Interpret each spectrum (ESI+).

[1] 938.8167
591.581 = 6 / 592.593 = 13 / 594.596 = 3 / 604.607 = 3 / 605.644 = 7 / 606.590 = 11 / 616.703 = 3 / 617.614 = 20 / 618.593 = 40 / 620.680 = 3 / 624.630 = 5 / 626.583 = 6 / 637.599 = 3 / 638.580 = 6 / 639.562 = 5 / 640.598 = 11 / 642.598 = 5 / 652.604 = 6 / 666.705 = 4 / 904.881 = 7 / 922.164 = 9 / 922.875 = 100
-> Ion formula probably C60H108NO6+. Much of the strong signal is not assigned to this ion. RT = 70.7 min

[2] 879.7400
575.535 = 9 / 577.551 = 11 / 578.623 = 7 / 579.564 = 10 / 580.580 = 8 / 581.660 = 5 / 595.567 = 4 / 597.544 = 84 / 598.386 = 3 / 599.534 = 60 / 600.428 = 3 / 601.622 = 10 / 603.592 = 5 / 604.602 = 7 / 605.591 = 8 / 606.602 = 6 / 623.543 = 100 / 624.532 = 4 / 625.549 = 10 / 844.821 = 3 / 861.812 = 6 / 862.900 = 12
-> Ion formula probably C57H99O6+. RT = 70.4 min.
Peak formulas, by exact mass: 597.544 C37H73O5+ | 623.543 C42H71O3+

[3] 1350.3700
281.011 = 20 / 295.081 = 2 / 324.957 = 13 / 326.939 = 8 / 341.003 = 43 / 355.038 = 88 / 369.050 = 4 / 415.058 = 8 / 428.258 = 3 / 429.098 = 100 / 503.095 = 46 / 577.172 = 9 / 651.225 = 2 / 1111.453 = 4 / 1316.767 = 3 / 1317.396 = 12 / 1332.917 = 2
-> Likely siloxane background ion. A better scan would help confirm this. Confidence 0.93. RT = 70.2 min

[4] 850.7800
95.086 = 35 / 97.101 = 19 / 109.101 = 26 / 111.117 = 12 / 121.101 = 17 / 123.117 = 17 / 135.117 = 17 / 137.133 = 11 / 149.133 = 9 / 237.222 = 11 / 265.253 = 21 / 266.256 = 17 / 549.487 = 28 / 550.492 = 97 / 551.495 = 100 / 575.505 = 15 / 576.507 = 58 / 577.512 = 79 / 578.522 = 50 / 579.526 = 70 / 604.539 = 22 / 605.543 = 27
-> Ion formula probably C53H102NO6+. What was isolated is the M+2 isotope of that ion. RT = 70.0 min

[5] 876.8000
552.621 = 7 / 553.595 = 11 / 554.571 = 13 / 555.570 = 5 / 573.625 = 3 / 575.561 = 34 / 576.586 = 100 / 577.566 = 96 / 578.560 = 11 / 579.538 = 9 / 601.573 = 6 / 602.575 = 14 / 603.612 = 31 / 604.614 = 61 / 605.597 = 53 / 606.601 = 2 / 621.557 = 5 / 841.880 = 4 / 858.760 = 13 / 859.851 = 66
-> Ion formula probably C55H106NO6+. A better scan would help confirm this. RT = 70.0 min

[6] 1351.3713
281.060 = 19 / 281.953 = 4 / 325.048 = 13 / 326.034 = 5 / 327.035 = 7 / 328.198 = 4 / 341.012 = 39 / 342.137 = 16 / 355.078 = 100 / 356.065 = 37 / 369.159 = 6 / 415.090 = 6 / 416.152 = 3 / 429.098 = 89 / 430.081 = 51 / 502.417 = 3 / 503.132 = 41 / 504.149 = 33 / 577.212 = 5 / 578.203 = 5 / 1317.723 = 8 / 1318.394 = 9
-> Likely siloxane background ion. A better scan would help confirm this. Confidence 0.93. RT = 70.1 min

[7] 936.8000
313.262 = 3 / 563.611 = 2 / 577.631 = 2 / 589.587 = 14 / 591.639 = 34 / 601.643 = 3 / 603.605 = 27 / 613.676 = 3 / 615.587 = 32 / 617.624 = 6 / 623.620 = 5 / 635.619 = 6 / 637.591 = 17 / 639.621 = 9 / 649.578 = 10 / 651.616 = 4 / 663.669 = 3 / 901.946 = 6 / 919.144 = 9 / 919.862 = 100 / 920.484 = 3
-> Ion formula probably C60H106NO6+. RT = 70.0 min

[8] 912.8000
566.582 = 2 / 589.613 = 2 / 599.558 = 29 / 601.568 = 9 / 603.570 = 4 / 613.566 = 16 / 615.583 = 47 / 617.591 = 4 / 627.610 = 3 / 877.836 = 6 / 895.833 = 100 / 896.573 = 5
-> Ion formula probably C58H106NO6+. Much of the strong signal is not assigned to this ion. RT = 70.0 min

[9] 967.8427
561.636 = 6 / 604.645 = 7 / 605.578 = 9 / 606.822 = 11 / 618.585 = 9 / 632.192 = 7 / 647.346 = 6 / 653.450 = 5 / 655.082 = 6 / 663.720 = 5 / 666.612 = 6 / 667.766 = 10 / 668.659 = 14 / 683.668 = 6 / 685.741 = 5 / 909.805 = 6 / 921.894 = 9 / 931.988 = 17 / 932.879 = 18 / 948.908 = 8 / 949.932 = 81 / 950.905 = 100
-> Ion formula probably C61H111N2O6+. Another ion of the same compound would help confirm this. Much of the strong signal is not assigned to this ion. RT = 70.6 min

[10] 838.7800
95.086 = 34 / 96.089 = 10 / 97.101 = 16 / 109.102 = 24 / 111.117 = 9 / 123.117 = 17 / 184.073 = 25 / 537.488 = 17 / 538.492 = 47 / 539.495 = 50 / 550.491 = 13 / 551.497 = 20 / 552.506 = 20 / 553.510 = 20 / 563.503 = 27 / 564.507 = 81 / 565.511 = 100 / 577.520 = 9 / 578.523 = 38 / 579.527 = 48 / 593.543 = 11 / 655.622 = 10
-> By mass alone: 123.117 C9H15+, 111.117 C8H15+, 109.102 C8H13+, 97.101 C7H13+, 95.086 C7H11+. RT = 70.6 min

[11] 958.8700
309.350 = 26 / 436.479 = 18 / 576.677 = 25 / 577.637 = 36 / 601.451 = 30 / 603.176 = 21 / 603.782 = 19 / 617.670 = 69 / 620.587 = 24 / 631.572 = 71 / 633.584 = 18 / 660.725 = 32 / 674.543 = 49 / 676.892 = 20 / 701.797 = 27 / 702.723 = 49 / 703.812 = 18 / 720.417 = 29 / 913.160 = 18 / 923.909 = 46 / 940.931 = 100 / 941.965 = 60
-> Ion formula probably C61H114NO6+. What was isolated is the M+2 isotope of that ion. RT = 70.4 min

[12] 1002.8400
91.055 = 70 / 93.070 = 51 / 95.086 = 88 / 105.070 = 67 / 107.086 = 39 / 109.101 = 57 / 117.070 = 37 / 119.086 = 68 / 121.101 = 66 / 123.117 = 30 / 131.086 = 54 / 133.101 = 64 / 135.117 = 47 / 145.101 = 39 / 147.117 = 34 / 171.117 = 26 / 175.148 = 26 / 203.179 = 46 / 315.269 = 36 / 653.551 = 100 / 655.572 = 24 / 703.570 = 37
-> Ion formula probably C65H110NO6+. What was isolated is the M+2 isotope of that ion. Confidence 0.73. RT = 70.5 min

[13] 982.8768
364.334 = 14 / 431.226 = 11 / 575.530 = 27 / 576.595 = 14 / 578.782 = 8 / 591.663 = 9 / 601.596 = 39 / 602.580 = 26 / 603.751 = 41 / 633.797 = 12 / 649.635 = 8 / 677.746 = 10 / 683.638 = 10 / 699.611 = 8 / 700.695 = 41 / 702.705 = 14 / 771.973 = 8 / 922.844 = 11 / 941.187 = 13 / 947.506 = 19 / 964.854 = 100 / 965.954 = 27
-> Ion formula probably C63H116NO6+. RT = 70.3 min

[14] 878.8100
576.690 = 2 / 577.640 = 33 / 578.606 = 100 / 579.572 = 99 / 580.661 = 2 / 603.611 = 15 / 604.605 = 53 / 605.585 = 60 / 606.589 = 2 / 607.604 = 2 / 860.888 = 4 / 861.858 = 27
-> Ion formula probably C55H106NO6+. What was isolated is the M+2 isotope of that ion. Confidence 0.84. RT = 70.8 min

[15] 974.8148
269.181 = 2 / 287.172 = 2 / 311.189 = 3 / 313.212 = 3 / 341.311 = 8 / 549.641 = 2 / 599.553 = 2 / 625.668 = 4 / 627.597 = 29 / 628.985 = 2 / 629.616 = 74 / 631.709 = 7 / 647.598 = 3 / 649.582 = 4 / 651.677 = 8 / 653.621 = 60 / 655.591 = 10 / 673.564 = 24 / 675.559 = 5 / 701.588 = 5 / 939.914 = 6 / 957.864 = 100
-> Ion formula probably C63H108NO6+. RT = 70.1 min

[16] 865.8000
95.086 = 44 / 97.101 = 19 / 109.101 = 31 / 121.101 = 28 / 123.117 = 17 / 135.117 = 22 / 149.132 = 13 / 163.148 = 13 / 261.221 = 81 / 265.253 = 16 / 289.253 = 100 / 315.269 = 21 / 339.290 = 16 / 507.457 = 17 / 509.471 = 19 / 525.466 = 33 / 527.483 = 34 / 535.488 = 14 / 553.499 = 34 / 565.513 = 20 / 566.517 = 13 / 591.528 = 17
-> By mass alone: 163.148 C12H19+, 149.132 C11H17+, 135.117 C10H15+, 123.117 C9H15+, 121.101 C9H13+, 109.101 C8H13+, 97.101 C7H13+, 95.086 C7H11+. RT = 70.6 min

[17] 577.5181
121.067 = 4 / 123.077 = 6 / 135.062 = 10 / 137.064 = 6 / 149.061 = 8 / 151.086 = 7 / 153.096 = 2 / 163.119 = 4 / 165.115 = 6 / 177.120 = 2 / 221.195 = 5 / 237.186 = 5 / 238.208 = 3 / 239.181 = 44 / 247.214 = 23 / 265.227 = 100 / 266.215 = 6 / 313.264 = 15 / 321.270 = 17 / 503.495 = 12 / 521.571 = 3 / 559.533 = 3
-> Composition C37H69O4+; not identified further. A better scan would help confirm this. RT = 70.0 min

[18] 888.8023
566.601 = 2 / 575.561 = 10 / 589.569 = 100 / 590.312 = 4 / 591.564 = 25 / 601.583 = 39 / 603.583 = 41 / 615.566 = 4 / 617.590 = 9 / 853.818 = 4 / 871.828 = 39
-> Ion formula probably C56H106NO6+. A better scan would help confirm this. RT = 70.5 min

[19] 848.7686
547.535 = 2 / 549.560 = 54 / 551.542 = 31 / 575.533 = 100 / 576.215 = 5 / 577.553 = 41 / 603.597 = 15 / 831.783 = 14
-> Ion formula probably C53H102NO6+. RT = 70.2 min

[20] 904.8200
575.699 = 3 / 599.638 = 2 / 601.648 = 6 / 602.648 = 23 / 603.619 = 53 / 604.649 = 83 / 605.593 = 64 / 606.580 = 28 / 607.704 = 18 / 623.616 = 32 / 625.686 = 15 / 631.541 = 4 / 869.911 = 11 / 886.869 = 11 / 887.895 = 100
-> Ion formula probably C57H108NO6+. What was isolated is the M+2 isotope of that ion. RT = 70.3 min

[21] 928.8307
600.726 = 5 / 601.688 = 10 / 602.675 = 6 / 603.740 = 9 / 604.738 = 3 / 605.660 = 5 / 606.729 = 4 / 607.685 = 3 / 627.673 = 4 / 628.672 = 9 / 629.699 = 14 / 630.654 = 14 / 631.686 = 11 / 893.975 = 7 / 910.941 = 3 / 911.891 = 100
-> Ion formula probably C59H110NO6+. Much of the strong signal is not assigned to this ion. RT = 70.3 min

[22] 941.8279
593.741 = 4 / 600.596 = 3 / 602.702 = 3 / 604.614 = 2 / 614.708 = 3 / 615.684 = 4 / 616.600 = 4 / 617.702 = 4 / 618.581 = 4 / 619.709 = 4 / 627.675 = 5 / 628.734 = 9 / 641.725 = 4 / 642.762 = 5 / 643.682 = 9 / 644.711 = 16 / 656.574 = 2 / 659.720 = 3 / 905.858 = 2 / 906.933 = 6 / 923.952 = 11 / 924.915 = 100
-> Ion formula probably C59H109N2O6+. Another ion of the same compound would help confirm this. Much of the strong signal is not assigned to this ion. RT = 70.7 min

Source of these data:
Sample origin: Mus musculus
Instrument: LTQ Orbitrap Velos
Preparation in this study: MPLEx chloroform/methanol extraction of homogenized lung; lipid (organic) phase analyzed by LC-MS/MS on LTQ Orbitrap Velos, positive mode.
This injection: material: lung; time: 4 days; method: lipidomics LC-MS/MS positive mode, LTQ Orbitrap Velos
Data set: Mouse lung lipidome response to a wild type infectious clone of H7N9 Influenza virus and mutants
